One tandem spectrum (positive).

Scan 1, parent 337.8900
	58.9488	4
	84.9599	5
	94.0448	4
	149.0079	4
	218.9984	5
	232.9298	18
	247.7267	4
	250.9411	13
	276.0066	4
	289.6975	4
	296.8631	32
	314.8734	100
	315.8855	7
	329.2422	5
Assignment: Likely inorganic or metal-containing ion. Retention time: 508 s.

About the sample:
Acquired on: Q Exactive
Run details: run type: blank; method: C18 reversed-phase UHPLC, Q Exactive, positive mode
Data set: EMP 500 Metabolomics
